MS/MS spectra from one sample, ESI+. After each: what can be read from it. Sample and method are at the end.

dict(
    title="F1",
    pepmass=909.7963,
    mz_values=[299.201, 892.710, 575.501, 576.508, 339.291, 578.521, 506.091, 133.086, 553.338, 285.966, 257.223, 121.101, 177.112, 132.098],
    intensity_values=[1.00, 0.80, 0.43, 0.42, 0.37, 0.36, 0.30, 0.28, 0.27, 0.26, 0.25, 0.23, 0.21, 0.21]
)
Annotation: Low-mass fragments fit 133.086 C6H13O3+, 121.101 C9H13+. Possible markers: 133.086 (polyethylene glycol unit). Formula: undetermined. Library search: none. The spectrum may be mixed. RT = 682 s Collision energy 35.

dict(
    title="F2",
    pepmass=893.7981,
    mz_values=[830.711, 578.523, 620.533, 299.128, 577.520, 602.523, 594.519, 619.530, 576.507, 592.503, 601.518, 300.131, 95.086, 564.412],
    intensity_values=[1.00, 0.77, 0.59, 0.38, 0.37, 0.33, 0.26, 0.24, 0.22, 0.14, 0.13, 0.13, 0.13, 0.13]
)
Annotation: Composition C55H106NO7+; not identified further. What was isolated is the M+1 isotope of that ion. RT = 682 s Collision energy 35.

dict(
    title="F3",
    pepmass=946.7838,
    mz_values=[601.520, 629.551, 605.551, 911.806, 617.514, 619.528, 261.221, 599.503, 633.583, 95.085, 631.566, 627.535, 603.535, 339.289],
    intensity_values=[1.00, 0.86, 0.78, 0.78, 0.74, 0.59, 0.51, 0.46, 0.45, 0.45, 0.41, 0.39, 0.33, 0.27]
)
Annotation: Ion formula probably C61H104NO6+. RT = 683 s Collision energy 35.
Annotated peaks: 633.583 = C41H77O4+; 631.566 = C41H75O4+; 629.551 = C41H73O4+; 627.535 = C41H71O4+; 619.528 = C39H71O5+; 617.514 = C39H69O5+; 605.551 = C39H73O4+; 603.535 = C39H71O4+; 601.520 = C39H69O4+; 599.503 = C39H67O4+; 339.289 = C21H39O3+; 261.221 = C18H29O+; 95.085 = C7H11+

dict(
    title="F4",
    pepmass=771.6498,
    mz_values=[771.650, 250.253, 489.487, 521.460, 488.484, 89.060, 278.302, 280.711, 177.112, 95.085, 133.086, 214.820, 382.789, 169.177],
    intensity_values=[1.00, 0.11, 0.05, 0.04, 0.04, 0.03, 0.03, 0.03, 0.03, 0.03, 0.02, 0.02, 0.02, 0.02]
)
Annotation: Composition C47H88NaO6+; not identified further. Another ion of the same compound would help confirm this. The spectrum may be mixed. RT = 683 s Collision energy 35.

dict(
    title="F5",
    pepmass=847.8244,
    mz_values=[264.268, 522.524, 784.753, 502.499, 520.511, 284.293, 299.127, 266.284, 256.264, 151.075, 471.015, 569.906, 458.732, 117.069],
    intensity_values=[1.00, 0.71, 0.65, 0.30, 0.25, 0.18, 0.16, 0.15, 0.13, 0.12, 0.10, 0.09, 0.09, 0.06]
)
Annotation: Ion formula probably C54H107N2O4+. The spectrum may be mixed. RT = 683 s Collision energy 35.
Chance of each structure for C54H103NO4 [M+NH4]+: 0.18 CCCCCCCCC=CCCCCCCCCCC(=O)OCC(NC(=O)CCCCCCCCCCCCCCC)C(O)C=CCCCCCCCCCCCCC (in silico); 0.82 something else
Annotated peaks: 784.753 = C52H98NO3+ loss of C2H9NO; 522.524 = C34H68NO2+; 502.499 = C34H64NO+; 266.284 = C18H36N+; 264.268 = C18H34N+; 256.264 = C16H34NO+; 151.075 = C9H11O2+; 117.069 = C9H9+

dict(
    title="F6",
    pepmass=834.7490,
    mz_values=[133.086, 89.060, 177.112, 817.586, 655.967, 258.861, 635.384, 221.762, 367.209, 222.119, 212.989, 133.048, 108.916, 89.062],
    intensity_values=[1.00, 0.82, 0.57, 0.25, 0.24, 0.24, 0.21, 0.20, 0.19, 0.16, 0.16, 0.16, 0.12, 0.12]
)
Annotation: Ion formula probably C52H98NO6+. The spectrum may be mixed. RT = 683 s Collision energy 35.

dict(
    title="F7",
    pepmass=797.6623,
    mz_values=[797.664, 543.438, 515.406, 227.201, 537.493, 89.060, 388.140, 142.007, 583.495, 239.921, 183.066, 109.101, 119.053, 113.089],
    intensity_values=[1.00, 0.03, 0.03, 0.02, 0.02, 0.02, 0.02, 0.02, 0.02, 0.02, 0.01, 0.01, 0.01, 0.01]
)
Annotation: C49H90NaO6+; most likely C49H90O6 as [M+Na]+. No structure assigned. A better scan would help confirm this. RT = 684 s Collision energy 35.
Annotated peaks: 797.664 = C49H90NaO6+ (precursor); 515.406 = C31H56NaO4+; 227.201 = C14H27O2+; 183.066 = C9H11O4+; 109.101 = C8H13+

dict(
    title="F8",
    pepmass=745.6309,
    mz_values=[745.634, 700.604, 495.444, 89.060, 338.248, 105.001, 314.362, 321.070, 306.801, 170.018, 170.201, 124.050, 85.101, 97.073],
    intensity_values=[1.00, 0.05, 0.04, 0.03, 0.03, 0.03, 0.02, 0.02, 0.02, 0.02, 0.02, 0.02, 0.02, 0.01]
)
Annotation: Composition C45H86NaO6+; not identified further. A better scan would help confirm this. RT = 684 s Collision energy 35.

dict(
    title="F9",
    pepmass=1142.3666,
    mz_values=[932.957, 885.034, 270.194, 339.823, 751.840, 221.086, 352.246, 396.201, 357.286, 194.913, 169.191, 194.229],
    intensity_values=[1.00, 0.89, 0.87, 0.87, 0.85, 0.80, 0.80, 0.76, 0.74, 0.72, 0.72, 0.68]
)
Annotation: Reads as siloxane background ion. A better scan would help confirm this. RT = 684 s Collision energy 35.

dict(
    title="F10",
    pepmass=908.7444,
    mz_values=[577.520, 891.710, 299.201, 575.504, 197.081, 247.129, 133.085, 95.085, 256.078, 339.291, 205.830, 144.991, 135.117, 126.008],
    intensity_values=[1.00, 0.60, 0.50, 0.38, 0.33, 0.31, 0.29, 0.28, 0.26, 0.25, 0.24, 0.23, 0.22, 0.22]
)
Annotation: Low-mass fragments fit 135.117 C10H15+, 133.085 C6H13O3+, 95.085 C7H11+. Possible markers: 133.085 (polyethylene glycol unit). Formula: undetermined. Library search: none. RT = 684 s Collision energy 35.

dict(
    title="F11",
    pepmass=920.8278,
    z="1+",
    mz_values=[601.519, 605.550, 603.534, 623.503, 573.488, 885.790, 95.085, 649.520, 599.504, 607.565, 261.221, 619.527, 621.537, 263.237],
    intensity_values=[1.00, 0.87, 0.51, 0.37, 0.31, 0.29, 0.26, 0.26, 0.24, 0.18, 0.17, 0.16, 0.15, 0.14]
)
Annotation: Composition C57H110NO7+; not identified further. RT = 685 s Collision energy 35.
Annotated peaks: 885.790 = C57H105O6+ loss of H2O + NH3; 607.565 = C39H75O4+; 605.550 = C39H73O4+; 603.534 = C39H71O4+; 263.237 = C18H31O+; 261.221 = C18H29O+; 95.085 = C7H11+

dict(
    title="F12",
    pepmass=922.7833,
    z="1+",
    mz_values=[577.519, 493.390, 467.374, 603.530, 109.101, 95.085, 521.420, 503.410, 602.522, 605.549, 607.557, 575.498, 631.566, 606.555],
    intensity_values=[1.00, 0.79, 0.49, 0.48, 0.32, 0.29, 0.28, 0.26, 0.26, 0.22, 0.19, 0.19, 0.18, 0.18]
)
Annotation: C59H104NO6+; most likely C59H100O6 as [M+NH4]+. No structure assigned. A better scan would help confirm this. RT = 685 s Collision energy 35.
Annotated peaks: 631.566 = C41H75O4+; 605.549 = C39H73O4+; 577.519 = C37H69O4+; 521.420 = C32H57O5+; 503.410 = C32H55O4+; 493.390 = C30H53O5+; 467.374 = C28H51O5+; 109.101 = C8H13+; 95.085 = C7H11+

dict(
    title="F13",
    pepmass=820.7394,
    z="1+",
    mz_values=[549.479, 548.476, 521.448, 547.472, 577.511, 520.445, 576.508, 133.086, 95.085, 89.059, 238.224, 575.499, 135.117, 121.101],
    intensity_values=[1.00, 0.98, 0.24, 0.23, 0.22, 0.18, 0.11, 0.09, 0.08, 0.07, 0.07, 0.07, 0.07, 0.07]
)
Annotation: Composition C51H98NO6+; not identified further. RT = 685 s Collision energy 35.

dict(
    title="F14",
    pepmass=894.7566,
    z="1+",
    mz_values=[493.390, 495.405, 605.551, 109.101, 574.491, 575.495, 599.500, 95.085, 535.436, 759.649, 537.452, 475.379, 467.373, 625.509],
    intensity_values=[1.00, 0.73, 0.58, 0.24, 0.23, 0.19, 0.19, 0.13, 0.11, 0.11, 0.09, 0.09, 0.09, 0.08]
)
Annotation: Ion formula probably C57H100NO6+. RT = 686 s Collision energy 35.
Annotated peaks: 759.649 = C48H87O6+; 605.551 = C39H73O4+; 537.452 = C33H61O5+; 535.436 = C33H59O5+; 495.405 = C30H55O5+; 493.390 = C30H53O5+; 475.379 = C30H51O4+; 467.373 = C28H51O5+; 109.101 = C8H13+; 95.085 = C7H11+

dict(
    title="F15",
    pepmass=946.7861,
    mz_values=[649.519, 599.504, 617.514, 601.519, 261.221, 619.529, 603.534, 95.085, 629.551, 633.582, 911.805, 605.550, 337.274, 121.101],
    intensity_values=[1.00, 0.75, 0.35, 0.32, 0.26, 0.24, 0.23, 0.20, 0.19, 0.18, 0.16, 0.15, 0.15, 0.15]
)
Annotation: Ion formula probably C61H104NO6+. The spectrum may be mixed. RT = 686 s Collision energy 35.
Annotated peaks: 649.519 = C43H69O4+; 633.582 = C41H77O4+; 629.551 = C41H73O4+; 619.529 = C39H71O5+; 617.514 = C39H69O5+; 605.550 = C39H73O4+; 603.534 = C39H71O4+; 601.519 = C39H69O4+; 599.504 = C39H67O4+; 337.274 = C21H37O3+; 261.221 = C18H29O+; 121.101 = C9H13+; 95.085 = C7H11+

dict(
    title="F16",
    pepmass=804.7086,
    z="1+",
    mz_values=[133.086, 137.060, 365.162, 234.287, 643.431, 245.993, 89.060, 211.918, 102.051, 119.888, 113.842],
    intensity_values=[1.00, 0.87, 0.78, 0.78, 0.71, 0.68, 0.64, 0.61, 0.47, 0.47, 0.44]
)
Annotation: Ion formula probably C50H94NO6+. RT = 686 s Collision energy 35.

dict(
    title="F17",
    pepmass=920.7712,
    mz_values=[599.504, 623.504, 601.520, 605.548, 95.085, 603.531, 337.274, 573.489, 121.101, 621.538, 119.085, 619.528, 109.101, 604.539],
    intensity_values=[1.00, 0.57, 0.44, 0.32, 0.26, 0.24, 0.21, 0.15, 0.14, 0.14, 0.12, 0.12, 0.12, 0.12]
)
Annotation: Ion formula probably C59H102NO6+. The spectrum may be mixed. RT = 686 s Collision energy 35.
Annotated peaks: 623.504 = C41H67O4+; 619.528 = C39H71O5+; 605.548 = C39H73O4+; 601.520 = C39H69O4+; 599.504 = C39H67O4+; 573.489 = C37H65O4+; 337.274 = C21H37O3+; 121.101 = C9H13+; 119.085 = C9H11+; 109.101 = C8H13+; 95.085 = C7H11+

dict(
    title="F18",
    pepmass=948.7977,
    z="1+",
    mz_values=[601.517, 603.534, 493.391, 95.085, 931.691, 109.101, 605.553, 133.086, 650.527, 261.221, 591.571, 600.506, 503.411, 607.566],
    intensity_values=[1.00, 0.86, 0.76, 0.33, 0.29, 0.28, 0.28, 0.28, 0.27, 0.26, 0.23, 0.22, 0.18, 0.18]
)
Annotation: Composition C61H106NO6+; not identified further. A better scan would help confirm this. The spectrum may be mixed. RT = 687 s Collision energy 35.
Annotated peaks: 650.527 = C43H70O4+•; 607.566 = C39H75O4+; 605.553 = C42H71NO+•; 603.534 = C39H71O4+; 601.517 = C39H69O4+; 591.571 = C39H75O3+; 503.411 = C32H55O4+; 493.391 = C33H51NO2+•; 261.221 = C18H29O+; 109.101 = C8H13+; 95.085 = C7H11+

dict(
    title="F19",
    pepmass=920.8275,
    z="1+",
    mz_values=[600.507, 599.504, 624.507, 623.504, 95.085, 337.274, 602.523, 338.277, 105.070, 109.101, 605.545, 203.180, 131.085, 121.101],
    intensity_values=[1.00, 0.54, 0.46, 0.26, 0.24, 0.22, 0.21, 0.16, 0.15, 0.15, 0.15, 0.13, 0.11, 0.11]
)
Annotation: Ion formula probably C57H110NO7+. A better scan would help confirm this. Much of the strong signal is not assigned to this ion. RT = 688 s Collision energy 35.

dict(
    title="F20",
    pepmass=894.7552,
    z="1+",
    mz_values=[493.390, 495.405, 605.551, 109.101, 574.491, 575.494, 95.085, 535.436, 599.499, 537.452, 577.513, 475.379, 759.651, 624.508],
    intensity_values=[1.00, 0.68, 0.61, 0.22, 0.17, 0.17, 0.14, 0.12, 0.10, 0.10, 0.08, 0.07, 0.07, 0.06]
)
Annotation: Ion formula probably C57H100NO6+. The spectrum may be mixed. RT = 689 s Collision energy 35.
Annotated peaks: 759.651 = C48H87O6+; 605.551 = C39H73O4+; 537.452 = C33H61O5+; 535.436 = C33H59O5+; 495.405 = C30H55O5+; 493.390 = C30H53O5+; 475.379 = C30H51O4+; 109.101 = C8H13+; 95.085 = C7H11+

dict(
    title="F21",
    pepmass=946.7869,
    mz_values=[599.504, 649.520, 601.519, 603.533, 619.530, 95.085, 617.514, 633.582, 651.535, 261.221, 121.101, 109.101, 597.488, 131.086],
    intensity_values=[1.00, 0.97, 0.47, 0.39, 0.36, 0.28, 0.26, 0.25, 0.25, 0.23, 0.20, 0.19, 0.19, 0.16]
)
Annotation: Ion formula probably C61H104NO6+. The spectrum may be mixed. RT = 689 s Collision energy 35.
Annotated peaks: 651.535 = C43H71O4+; 649.520 = C43H69O4+; 633.582 = C41H77O4+; 619.530 = C39H71O5+; 617.514 = C39H69O5+; 603.533 = C39H71O4+; 601.519 = C39H69O4+; 599.504 = C39H67O4+; 597.488 = C39H65O4+; 261.221 = C18H29O+; 131.086 = C10H11+; 121.101 = C9H13+; 109.101 = C8H13+; 95.085 = C7H11+

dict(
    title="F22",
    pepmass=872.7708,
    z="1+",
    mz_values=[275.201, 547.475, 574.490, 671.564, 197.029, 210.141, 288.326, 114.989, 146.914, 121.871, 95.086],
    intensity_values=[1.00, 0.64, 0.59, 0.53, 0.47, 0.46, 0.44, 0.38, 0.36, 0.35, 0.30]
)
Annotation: Ion formula probably C55H102NO6+. RT = 689 s Collision energy 35.

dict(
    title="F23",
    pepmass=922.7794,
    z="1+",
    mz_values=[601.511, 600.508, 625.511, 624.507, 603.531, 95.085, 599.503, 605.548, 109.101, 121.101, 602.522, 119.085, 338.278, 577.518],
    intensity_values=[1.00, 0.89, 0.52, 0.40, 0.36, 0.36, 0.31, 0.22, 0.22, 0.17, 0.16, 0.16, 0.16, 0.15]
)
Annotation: Composition C59H102NO6+; not identified further. What was isolated is the M+2 isotope of that ion. RT = 689 s Collision energy 35.

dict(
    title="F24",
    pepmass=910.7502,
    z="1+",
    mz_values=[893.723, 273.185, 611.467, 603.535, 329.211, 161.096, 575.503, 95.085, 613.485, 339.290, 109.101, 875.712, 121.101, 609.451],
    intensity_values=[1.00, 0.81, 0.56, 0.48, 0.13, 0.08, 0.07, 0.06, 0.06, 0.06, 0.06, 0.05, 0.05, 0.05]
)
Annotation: Ion formula probably C57H100NO7+. RT = 689 s Collision energy 35.
Annotated peaks: 893.723 = C57H97O7+ loss of NH3; 875.712 = C57H95O6+ loss of H2O + NH3; 613.485 = C39H65O5+; 611.467 = C39H63O5+; 609.451 = C39H61O5+; 603.535 = C39H71O4+; 575.503 = C37H67O4+; 339.290 = C21H39O3+; 329.211 = C21H29O3+; 273.185 = C18H25O2+; 161.096 = C11H13O+; 121.101 = C9H13+; 109.101 = C8H13+; 95.085 = C7H11+

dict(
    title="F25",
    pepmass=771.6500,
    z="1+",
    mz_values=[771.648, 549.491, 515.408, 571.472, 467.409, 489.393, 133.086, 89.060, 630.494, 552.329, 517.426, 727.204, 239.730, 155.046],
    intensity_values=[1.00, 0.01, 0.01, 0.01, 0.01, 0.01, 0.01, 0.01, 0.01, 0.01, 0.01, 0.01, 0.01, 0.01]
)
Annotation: Composition C47H88NaO6+; not identified further. Another ion of the same compound would help confirm this. RT = 690 s Collision energy 35.

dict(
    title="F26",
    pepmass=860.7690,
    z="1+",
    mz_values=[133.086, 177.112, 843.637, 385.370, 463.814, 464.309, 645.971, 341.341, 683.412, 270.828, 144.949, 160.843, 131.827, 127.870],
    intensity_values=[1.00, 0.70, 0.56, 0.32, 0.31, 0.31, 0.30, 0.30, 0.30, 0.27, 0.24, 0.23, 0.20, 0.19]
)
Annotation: Ion formula probably C54H102NO6+. A better scan would help confirm this. RT = 690 s Collision energy 35.

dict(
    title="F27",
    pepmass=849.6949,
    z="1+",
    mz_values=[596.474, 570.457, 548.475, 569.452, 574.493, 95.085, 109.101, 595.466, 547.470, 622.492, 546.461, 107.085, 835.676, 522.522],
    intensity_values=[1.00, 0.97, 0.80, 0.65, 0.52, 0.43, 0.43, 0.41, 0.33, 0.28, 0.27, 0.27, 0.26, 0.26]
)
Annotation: Composition C53H94NaO6+; not identified further. Another ion of the same compound would help confirm this. RT = 691 s Collision energy 35.
Annotated peaks: 835.676 = C52H92NaO6+ loss of CH2; 622.492 = C39H67NaO4+•; 569.452 = C35H62NaO4+; 109.101 = C8H13+; 107.085 = C8H11+; 95.085 = C7H11+

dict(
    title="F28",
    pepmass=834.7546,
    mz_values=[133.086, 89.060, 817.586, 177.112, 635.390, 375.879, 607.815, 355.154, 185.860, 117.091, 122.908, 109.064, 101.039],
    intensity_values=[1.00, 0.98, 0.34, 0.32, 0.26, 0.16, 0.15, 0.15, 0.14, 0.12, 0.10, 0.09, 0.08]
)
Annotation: Ion formula probably C52H100NO6+. RT = 691 s Collision energy 35.
Annotated peaks: 117.091 = C6H13O2+; 101.039 = C8H5+

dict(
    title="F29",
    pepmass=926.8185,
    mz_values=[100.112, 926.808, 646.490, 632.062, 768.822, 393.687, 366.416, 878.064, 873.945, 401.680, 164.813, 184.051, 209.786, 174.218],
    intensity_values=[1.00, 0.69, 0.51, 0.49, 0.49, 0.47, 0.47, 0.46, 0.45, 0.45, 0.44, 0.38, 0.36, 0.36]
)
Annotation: Ion formula probably C59H108NO6+. RT = 692 s Collision energy 35.

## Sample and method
Species: Homo sapiens
Instrument: Obitrap ID-X Tribrid
Sample metadata: method: reversed-phase C18, positive ESI, lipidomics; material: tibial bone; time: 2-10 days (fresh, pre-placement); decomposition stage: Fresh; clinical group: deceased body donor
Data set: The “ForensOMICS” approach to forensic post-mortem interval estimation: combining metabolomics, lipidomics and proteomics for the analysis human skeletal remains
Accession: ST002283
